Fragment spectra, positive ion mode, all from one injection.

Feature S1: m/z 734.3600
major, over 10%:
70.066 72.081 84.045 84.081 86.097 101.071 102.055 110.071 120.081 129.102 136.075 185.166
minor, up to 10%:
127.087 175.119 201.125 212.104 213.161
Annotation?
By mass alone: 129.102 C6H13N2O+, 86.097 C5H12N+, 70.066 C4H8N+. Possible markers: 86.097 (leucine or isoleucine immonium), 70.066 (proline immonium). RT = 198 s

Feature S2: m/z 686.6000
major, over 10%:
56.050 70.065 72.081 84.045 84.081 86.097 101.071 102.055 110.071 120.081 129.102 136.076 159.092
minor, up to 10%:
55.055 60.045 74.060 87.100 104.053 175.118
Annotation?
By mass alone: 86.097 C5H12N+, 84.081 C5H10N+, 70.065 C4H8N+. Possible markers: 86.097 (leucine or isoleucine immonium), 84.081 (lysine or pipecolate immonium), 70.065 (proline immonium). RT = 240 s

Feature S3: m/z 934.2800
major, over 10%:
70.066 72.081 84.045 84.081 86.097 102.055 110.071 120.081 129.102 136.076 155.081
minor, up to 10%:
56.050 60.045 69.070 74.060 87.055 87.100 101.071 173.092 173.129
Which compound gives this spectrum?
By mass alone: 86.097 C5H12N+, 72.081 C4H10N+, 70.066 C4H8N+. Possible markers: 86.097 (leucine or isoleucine immonium), 70.066 (proline immonium). RT = 240 s

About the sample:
Sample origin: Mus musculus
Acquired on: Q Exactive
Preparation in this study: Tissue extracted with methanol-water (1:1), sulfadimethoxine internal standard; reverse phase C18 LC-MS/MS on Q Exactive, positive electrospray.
Extract: methanol-water (1:1)
Method: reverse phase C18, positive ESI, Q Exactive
Study: ABX 3D Mouse Plates 1-16
